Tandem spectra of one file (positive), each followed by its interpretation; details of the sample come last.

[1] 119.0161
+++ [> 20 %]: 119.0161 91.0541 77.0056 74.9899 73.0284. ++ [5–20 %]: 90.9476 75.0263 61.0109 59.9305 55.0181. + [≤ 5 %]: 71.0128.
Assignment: Precursor loses C2H2O to 77.0056, CO2 to 75.0263. Tentative formulas, best first: C4H7O2S+ 0.85. Under C4H7O2S+: assigned ions: 77.0056 C2H5OS+, 75.0263 C3H7S+, 74.9899 C2H3OS+, 73.0284 C3H5O2+, 71.0128 C3H3O2+, 61.0109 C2H5S+, 55.0181 C3H3O+. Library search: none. Elutes at 2.0 min.

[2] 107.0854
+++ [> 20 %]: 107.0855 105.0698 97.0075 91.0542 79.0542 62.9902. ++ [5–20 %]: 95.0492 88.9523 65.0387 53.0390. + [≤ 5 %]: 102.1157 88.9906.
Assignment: Ion formula C8H11+; adduct and structure open. Elutes at 2.1 min.

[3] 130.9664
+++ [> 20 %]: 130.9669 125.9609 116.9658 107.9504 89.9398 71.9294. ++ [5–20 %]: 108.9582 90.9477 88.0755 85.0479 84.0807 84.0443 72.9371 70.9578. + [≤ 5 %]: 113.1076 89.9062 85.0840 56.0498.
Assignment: Reads as inorganic or metal-containing ion. (p = 0.80). Elutes at 2.1 min.

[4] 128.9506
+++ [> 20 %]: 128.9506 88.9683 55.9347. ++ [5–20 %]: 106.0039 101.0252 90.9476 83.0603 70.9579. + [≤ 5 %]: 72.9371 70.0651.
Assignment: Reads as inorganic or metal-containing ion. (p = 0.80). Elutes at 2.1 min.

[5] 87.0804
+++ [> 20 %]: 87.0803 [C5H11O+ precursor] 69.0699 [C5H9+ (H2O lost)]. ++ [5–20 %]: 72.0445 69.0336 59.0494 [C3H7O+ (C2H4 lost)] 53.0025. + [≤ 5 %]: 70.0651 68.9824.
Assignment: Ion C5H11O+, likely [M+H]+ of C5H10O; structure open. Class: Organooxygen compounds. This scan alone may not settle the call. (p = 0.92). Elutes at 2.1 min.
Candidates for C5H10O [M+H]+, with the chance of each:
  Cyclopentanol, OC1CCCC1, p=0.31
  2-methyl-3-buten-2-ol, C=CC(C)(C)O, p=0.05
  something else, p=0.64

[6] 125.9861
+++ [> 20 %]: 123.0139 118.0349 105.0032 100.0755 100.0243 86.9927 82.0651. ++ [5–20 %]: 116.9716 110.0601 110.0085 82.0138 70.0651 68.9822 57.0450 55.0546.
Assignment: Reads as magnesium adduct ion (MgC3H4NOS+). (p = 0.63). Elutes at 2.1 min.

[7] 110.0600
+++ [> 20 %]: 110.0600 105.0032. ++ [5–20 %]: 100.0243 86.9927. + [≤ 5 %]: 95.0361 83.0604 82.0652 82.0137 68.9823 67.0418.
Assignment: Ion formula C6H8NO+; adduct and structure open. Elutes at 2.2 min.

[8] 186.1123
+++ [> 20 %]: 186.1124 [C9H16NO3+ precursor]. ++ [5–20 %]: 168.1017 [C9H14NO2+ (H2O lost)]. + [≤ 5 %]: 126.0551 [C6H8NO2+ (C3H8O lost)] 124.1122 [C8H14N+ (CH2O3 lost)] 114.0548 [C5H8NO2+ (C4H8O lost)] 113.9635 106.0650 [C7H8N+ (C2H8O3 lost)] 85.0287 [C4H5O2+].
Assignment: Likely Ecgonine, CN1C2CCC1C(C(=O)O)C(O)C2 (C9H15NO3, [M+H]+). Class: Tropane alkaloids. (p = 0.73). Elutes at 2.2 min.
Candidates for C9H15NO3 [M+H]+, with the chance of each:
  Ecgonine, CN1C2CCC1C(C(=O)O)C(O)C2, p=0.73
  something else, p=0.27

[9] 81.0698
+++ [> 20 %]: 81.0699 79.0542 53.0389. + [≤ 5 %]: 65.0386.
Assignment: Ion formula C6H9+; adduct and structure open. Elutes at 2.2 min.

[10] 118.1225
+++ [> 20 %]: 118.1225 [C6H16NO+ precursor] 100.1120 [C6H14N+ (H2O lost)]. ++ [5–20 %]: 72.0808 [C4H10N+ (C2H6O lost)]. + [≤ 5 %]: 74.0964 [C4H12N+ (C2H4O lost)] 59.0732 58.0652 [C3H8N+ (C3H8O lost)].
Assignment: Likely N,N-Diethylethanolamine, CCN(CC)CCO (C6H15NO, [M+H]+). Class: Organonitrogen compounds. (p = 0.74). Elutes at 2.2 min.
Candidates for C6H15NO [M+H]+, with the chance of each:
  N,N-Diethylethanolamine, CCN(CC)CCO, p=0.74
  something else, p=0.26

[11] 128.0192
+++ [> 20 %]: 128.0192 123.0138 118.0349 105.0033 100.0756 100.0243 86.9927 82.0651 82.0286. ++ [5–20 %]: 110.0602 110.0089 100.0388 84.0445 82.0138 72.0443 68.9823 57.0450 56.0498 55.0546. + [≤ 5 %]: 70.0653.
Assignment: Reads as magnesium adduct ion (MgC3H6NO3+). (p = 0.67). Elutes at 2.3 min.

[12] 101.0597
+++ [> 20 %]: 83.0855 73.0648 [C4H9O+ (CO lost)] 59.0494 [C3H7O+ (C2H2O lost)] 55.0545 [C4H7+ (CH2O2 lost)]. ++ [5–20 %]: 101.0597 [C5H9O2+ precursor] 69.0336 [C4H5O+ (CH4O lost)] 57.0702 [C4H9+ (CO2 lost)].
Assignment: Ion C5H9O2+, likely [M+H]+ of C5H8O2; structure open. (p = 0.99). Elutes at 2.3 min.
Candidates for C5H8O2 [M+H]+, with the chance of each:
  Methyl methacrylate, C=C(C)C(=O)OC, p=0.26
  Tiglic acid, CC=C(C)C(=O)O, p=0.05
  something else, p=0.69

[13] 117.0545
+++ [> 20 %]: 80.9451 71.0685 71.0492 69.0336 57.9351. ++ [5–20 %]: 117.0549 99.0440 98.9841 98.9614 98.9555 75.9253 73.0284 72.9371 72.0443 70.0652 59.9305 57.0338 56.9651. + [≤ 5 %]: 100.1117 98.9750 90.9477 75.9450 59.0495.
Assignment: Precursor loses H2O to 99.0440, CH2O2 to 71.0492. Small ions: 99.0440 C5H7O2+, 73.0284 C3H5O2+, 72.0443 C3H6NO+, 71.0492 C4H7O+, 69.0336 C4H5O+, 57.0338 C3H5O+. Formula: undetermined. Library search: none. Elutes at 2.3 min.

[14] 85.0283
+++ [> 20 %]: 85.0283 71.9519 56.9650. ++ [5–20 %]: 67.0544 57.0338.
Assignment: Ion C4H5O2+, likely [M+H]+ of C4H4O2; structure open. Elutes at 2.4 min.

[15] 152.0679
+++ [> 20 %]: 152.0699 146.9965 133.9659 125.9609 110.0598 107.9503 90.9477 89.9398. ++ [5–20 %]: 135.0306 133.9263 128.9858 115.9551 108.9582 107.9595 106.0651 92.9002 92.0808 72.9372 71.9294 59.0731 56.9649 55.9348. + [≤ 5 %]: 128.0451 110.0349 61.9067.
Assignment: Ion formula C6H11NNaO2+; adduct and structure open. This ion alone may not settle the call. Elutes at 2.5 min.

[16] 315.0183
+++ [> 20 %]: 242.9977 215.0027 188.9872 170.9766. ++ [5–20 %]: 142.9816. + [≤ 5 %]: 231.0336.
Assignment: Tentative formulas, best first: C14H13Cl2O4+ 0.19. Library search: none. Elutes at 2.6 min.

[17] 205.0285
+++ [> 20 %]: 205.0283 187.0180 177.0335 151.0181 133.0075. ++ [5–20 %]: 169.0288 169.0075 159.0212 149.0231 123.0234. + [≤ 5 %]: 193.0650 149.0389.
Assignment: Precursor loses H2O to 187.0180, CO to 177.0335. Formula: undetermined. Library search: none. Elutes at 2.6 min.

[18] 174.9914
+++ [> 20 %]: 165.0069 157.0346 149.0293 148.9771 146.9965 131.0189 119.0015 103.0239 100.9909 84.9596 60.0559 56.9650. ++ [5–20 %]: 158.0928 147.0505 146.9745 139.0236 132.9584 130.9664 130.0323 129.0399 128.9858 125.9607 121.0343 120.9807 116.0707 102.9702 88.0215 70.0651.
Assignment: Reads as calcium adduct ion (CaC4H7O5+). (p = 0.50). Elutes at 2.6 min.

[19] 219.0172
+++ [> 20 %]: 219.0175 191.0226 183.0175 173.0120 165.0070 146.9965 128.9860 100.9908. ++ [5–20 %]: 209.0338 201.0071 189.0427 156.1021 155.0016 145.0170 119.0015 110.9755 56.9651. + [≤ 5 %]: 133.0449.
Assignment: Reads as calcium adduct ion (CaC6H11O6+). (p = 0.89). Elutes at 2.6 min.

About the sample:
Sample origin: Homo sapiens
Material: plasma (reference material SRM 1950)
Method: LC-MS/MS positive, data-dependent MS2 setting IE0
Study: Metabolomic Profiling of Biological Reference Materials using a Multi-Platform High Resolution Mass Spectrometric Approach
Tags: Metabolomics, Biofluid
Repository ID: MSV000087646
